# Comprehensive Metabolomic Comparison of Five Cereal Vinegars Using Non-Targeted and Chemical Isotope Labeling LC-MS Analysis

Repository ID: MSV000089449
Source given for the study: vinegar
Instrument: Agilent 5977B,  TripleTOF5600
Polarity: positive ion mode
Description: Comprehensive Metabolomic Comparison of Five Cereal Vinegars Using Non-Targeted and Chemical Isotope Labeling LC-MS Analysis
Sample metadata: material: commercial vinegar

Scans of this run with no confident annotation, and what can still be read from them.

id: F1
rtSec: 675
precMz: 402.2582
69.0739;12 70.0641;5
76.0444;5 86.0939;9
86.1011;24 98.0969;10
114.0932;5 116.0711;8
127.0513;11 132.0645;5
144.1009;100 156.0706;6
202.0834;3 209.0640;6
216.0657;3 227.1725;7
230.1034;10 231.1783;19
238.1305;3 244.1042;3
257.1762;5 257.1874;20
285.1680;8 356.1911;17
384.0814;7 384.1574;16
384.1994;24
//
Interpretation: Ion formula probably C19H36N3O6+.
Fragment ions: 257.1874: C13H25N2O3+; 257.1762: C14H25O4+; 230.1034: C10H16NO5+; 144.1009: C7H14NO2+; 132.0645: C5H10NO3+; 127.0513: C5H7N2O2+; 116.0711: C5H10NO2+; 98.0969: C6H12N+; 70.0641: C4H8N+

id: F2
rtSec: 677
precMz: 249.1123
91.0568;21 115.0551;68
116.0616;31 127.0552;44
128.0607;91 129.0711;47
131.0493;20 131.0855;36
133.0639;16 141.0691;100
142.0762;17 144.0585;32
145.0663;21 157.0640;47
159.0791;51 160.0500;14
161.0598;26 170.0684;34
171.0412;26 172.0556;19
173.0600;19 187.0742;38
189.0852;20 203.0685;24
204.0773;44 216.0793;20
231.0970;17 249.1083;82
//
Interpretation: Low-mass fragments fit 131.0855 C10H11+, 129.0711 C10H9+, 127.0552 C10H7+, 115.0551 C9H7+.

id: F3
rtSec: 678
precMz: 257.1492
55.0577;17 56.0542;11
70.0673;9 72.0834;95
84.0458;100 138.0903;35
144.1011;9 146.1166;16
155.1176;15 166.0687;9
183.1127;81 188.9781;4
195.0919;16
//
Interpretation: Ion formula probably C12H21N2O4+. The call may need more than this one scan.

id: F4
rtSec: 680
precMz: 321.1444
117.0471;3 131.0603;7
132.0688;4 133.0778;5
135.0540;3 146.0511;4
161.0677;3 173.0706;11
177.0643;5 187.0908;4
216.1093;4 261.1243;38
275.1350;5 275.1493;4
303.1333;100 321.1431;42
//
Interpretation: Ion formula probably C16H21N2O5+. The call may need more than this one scan.
Fragment ions: 321.1431: C16H21N2O5+ precursor; 303.1333: C16H19N2O4+ (loss of H2O); 261.1243: C14H17N2O3+ (loss of C2H4O2); 173.0706: C10H9N2O+; 131.0603: C8H7N2+

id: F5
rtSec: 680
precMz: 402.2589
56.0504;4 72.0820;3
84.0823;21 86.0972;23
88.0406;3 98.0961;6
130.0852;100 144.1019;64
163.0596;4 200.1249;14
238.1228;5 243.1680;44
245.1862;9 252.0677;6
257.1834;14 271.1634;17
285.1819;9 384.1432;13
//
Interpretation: Ion C19H36N3O6+, likely [M+H]+ of C19H35N3O6; structure open. A better scan would help confirm this.
Fragment ions: 285.1819: C14H25N2O4+; 245.1862: C12H25N2O3+; 144.1019: C7H14NO2+; 130.0852: C6H12NO2+; 98.0961: C6H12N+; 86.0972: C5H12N+

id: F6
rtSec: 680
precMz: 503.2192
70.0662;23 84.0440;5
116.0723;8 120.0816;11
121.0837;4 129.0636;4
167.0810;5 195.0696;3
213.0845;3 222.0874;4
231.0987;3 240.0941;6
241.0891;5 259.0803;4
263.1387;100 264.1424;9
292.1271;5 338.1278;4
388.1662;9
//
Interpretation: Low-mass fragments fit 120.0816 C8H10N+, 84.0440 C4H6NO+, 70.0662 C4H8N+. Possible markers: 70.0662 (proline immonium).

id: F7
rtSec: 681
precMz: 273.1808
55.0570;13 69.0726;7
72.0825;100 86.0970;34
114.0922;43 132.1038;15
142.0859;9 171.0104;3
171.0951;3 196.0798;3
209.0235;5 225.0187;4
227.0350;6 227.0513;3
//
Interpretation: The ion is C13H25N2O4+. A better scan would help confirm this. Some main peaks are unassigned, so the spectrum may be mixed.

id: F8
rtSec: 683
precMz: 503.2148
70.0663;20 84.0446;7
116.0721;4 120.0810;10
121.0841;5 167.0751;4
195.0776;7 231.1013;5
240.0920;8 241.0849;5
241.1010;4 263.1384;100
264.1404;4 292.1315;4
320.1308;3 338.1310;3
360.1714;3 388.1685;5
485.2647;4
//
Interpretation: Ion C24H31N4O8+, likely [M+H]+ of C24H30N4O8; structure open. A better scan would help confirm this.
Candidates, with the chance of each: O=C(O)CCC(NC(=O)C1CCC(=O)N1)C(=O)NC(Cc1ccccc1)C(=O)N1CCCC1C(=O)O as [M+H]+ (in silico) (10%); NC(CCC(=O)O)C(=O)NC(CCC(=O)O)C(=O)NC(Cc1ccccc1)C(=O)N1CCCC1C(=O)O as [M+H-H2O]+ (in silico) (3%); not listed (87%)
Fragment ions: 388.1685: C23H22N3O3+; 263.1384: C14H19N2O3+; 231.1013: C14H15O3+; 195.0776: C9H11N2O3+; 120.0810: C8H10N+; 84.0446: C4H6NO+; 70.0663: C4H8N+
